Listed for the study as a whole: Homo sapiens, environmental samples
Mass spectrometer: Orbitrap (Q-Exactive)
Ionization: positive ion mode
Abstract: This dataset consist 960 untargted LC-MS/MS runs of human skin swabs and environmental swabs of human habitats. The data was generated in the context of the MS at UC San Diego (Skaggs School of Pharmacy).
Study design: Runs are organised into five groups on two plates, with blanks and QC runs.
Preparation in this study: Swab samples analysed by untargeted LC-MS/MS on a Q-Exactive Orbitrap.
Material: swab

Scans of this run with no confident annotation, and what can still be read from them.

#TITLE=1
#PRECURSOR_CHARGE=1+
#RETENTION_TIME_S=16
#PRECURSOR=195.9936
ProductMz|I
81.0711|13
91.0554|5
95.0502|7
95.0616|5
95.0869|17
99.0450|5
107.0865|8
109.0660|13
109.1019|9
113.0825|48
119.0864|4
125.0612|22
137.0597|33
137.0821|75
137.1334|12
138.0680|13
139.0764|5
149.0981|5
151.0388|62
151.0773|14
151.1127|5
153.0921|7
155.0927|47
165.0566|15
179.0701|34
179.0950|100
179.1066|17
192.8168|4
No formula scored well. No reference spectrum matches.

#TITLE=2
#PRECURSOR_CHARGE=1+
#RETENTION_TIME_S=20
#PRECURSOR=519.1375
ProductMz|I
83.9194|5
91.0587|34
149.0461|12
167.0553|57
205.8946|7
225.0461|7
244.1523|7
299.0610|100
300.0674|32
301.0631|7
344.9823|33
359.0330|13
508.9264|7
Reads as siloxane background ion.

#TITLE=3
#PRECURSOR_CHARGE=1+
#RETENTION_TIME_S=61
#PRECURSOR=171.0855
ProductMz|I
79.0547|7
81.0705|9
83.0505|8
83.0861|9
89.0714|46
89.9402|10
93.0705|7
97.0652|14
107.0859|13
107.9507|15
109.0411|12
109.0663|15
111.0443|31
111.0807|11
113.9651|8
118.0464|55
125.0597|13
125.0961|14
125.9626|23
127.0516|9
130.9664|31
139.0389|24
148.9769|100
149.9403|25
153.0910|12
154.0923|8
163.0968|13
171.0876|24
By mass alone: 125.0961 C8H13O+, 111.0807 C7H11O+, 107.0859 C8H11+, 97.0652 C6H9O+, 93.0705 C7H9+, 89.0714 C3H9N2O+, 83.0861 C6H11+, 81.0705 C6H9+, 79.0547 C6H7+. No formula scored well. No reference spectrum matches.

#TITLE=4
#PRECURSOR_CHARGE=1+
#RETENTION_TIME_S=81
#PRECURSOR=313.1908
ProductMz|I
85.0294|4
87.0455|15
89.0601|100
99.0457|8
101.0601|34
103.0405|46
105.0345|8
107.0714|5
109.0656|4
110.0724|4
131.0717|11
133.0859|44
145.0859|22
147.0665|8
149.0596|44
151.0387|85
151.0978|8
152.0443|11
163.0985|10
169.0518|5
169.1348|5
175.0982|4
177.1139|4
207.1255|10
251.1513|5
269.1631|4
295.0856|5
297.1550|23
By mass alone: 151.0978 C7H11N4+, 133.0859 C6H13O3+, 101.0601 C5H9O2+, 89.0601 C4H9O2+. Commonly read as 133.0859 (polyethylene glycol unit), 89.0601 (polyethylene glycol unit), though other structures fit. No formula scored well. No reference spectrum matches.

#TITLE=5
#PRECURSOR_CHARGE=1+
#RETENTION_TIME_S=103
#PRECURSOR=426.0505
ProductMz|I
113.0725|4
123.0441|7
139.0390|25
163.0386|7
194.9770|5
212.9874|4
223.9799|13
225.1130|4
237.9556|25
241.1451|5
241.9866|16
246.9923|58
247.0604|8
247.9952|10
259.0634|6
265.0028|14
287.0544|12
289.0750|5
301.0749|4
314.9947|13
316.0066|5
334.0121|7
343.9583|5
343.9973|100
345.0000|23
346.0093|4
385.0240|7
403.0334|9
By mass alone: 139.0390 C7H7O3+, 123.0441 C7H7O2+. No formula scored well. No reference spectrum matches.

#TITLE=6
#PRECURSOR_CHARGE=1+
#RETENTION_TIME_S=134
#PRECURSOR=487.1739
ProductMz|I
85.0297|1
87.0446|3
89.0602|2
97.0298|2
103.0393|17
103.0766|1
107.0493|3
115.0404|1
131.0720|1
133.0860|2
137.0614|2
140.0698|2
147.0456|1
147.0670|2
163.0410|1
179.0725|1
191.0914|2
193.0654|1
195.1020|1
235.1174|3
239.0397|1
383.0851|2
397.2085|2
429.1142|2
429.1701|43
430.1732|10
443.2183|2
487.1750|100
By mass alone: 107.0493 C7H7O+, 103.0393 C4H7O3+, 89.0602 C4H9O2+, 87.0446 C4H7O2+. No formula scored well. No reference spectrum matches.

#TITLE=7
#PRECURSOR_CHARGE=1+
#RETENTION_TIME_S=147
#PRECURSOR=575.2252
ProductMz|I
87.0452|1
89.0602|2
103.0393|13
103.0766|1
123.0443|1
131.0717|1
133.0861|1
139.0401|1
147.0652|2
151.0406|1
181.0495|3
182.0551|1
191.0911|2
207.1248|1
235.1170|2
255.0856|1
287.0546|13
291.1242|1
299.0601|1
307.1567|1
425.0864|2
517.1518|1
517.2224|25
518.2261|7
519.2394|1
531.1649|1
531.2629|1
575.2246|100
By mass alone: 133.0861 C6H13O3+, 123.0443 C7H7O2+, 103.0393 C4H7O3+, 89.0602 C4H9O2+. Formula candidates: C31H36NaO9+ (score 0.25, explains 78%). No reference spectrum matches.

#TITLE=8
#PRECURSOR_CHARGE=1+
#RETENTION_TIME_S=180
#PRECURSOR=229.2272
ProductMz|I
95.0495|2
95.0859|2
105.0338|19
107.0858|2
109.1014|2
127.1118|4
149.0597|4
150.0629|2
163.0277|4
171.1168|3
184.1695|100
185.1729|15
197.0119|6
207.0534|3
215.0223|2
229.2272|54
Likely N-[3-(dimethylamino)propyl]octanamide, CCCCCCCC(=O)NCCCN(C)C (C13H28N2O, [M+H]+).
Candidates for C13H28N2O [M+H]+, with the chance of each: 0.71 N-[3-(dimethylamino)propyl]octanamide, CCCCCCCC(=O)NCCCN(C)C; 0.29 something else
Assigned peaks: 127.1118: C8H15O+ (piece *C(=O)CCCCCCC); 184.1695: C11H22NO+ (C2H7N lost); 229.2272: C13H29N2O+ (precursor)

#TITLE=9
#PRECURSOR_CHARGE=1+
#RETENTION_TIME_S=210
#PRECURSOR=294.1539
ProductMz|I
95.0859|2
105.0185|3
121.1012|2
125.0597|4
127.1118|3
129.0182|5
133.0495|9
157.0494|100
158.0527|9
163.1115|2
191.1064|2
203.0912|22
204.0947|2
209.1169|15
Likely Triethyl citrate, CCOC(=O)CC(O)(CC(=O)OCC)C(=O)OCC (C12H20O7, [M+NH4]+). Likely class: Carboxylic acids and derivatives.
Candidates for C12H20O7 [M+NH4]+, with the chance of each: 0.85 Triethyl citrate, CCOC(=O)CC(O)(CC(=O)OCC)C(=O)OCC; 0.15 something else
Assigned peaks: 129.0182: C5H5O4+; 133.0495: C5H9O4+; 157.0494: C7H9O4+; 203.0912: C9H15O5+ (C3H9NO2 lost)

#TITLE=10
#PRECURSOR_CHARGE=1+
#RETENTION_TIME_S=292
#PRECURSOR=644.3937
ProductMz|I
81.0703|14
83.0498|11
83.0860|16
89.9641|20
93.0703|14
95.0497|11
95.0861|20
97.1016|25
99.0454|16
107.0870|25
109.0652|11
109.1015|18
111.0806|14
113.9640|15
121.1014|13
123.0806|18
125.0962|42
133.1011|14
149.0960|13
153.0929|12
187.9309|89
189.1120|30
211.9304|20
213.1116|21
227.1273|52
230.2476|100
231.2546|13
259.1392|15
By mass alone: 149.0960 C10H13O+, 133.1011 C10H13+, 125.0962 C8H13O+, 123.0806 C8H11O+, 121.1014 C9H13+, 111.0806 C7H11O+, 109.1015 C8H13+, 109.0652 C7H9O+, 97.1016 C7H13+, 95.0861 C7H11+, 95.0497 C6H7O+, 93.0703 C7H9+, 83.0860 C6H11+, 83.0498 C5H7O+, 81.0703 C6H9+. No formula scored well. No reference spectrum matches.

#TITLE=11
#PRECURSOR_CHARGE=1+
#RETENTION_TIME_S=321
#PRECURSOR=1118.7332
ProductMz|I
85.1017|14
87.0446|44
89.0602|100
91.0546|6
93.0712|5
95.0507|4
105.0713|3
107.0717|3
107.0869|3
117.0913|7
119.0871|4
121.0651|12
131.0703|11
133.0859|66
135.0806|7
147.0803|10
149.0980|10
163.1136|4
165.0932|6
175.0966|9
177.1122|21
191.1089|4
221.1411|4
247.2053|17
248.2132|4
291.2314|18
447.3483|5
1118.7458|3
By mass alone: 135.0806 C9H11O+, 133.0859 C6H13O3+, 131.0703 C6H11O3+, 121.0651 C8H9O+, 117.0913 C6H13O2+, 91.0546 C7H7+, 89.0602 C4H9O2+, 87.0446 C4H7O2+, 85.1017 C6H13+. Commonly read as 133.0859 (polyethylene glycol unit), 89.0602 (polyethylene glycol unit), though other structures fit. No formula scored well. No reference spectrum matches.

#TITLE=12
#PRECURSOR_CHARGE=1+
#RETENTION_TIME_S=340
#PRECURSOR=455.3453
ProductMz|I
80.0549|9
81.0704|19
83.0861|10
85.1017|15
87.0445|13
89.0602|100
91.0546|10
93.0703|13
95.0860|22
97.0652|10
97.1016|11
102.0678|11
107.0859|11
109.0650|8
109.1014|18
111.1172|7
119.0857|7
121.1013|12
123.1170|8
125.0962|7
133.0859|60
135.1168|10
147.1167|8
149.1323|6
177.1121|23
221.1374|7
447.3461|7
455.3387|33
By mass alone: 149.1323 C11H17+, 147.1167 C11H15+, 135.1168 C10H15+, 133.0859 C6H13O3+, 125.0962 C8H13O+, 123.1170 C9H15+, 121.1013 C9H13+, 119.0857 C9H11+, 111.1172 C8H15+, 109.1014 C8H13+, 109.0650 C7H9O+, 107.0859 C8H11+, 97.1016 C7H13+, 97.0652 C6H9O+, 95.0860 C7H11+, 93.0703 C7H9+, 91.0546 C7H7+, 89.0602 C4H9O2+, 87.0445 C4H7O2+, 85.1017 C6H13+, 83.0861 C6H11+, 81.0704 C6H9+. Commonly read as 133.0859 (polyethylene glycol unit), 89.0602 (polyethylene glycol unit), though other structures fit. No formula scored well. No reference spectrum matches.

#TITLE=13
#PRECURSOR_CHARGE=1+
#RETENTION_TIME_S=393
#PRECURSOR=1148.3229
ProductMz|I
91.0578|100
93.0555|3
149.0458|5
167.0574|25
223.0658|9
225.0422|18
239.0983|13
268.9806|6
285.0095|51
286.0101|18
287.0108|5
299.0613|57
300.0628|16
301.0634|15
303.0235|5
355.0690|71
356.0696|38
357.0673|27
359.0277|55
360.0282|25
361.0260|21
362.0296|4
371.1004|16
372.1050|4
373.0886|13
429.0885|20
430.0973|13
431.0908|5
Reads as siloxane background ion.

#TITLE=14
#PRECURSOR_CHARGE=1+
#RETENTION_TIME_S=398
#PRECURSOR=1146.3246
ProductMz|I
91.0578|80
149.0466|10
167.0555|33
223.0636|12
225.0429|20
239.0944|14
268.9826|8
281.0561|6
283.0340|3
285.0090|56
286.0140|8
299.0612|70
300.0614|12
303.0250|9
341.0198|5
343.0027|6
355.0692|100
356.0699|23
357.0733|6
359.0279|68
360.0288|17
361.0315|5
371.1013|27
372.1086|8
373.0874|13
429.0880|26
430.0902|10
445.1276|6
Reads as siloxane background ion.

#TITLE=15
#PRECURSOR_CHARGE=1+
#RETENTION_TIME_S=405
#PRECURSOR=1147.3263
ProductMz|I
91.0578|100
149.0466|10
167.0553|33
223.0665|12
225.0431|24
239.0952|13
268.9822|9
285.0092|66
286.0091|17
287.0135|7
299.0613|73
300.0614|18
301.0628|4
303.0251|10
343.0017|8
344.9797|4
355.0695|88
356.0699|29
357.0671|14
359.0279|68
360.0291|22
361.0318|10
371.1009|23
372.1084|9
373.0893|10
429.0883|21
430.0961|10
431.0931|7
Reads as siloxane background ion.

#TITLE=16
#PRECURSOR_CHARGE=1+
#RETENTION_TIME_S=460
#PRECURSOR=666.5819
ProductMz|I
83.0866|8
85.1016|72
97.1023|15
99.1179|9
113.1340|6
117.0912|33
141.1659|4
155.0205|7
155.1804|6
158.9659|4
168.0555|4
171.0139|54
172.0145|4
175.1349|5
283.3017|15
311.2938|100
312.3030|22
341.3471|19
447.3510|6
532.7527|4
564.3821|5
By mass alone: 117.0912 C6H13O2+, 85.1016 C6H13+. No formula scored well. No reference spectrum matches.

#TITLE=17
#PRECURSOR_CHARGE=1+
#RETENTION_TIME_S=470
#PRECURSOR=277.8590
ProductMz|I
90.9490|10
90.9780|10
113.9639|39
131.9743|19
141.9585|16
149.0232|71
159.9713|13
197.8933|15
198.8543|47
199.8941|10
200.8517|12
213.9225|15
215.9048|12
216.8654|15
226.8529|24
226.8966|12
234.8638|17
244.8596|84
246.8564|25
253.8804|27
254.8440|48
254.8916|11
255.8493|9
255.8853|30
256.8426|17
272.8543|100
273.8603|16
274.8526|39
Reads as inorganic or metal-containing ion.

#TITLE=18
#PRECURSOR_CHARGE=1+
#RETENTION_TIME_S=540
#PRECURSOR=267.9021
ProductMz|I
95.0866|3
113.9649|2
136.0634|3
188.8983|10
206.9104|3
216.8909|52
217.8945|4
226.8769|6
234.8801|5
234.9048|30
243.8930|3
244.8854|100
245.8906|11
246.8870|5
Reads as inorganic or metal-containing ion.
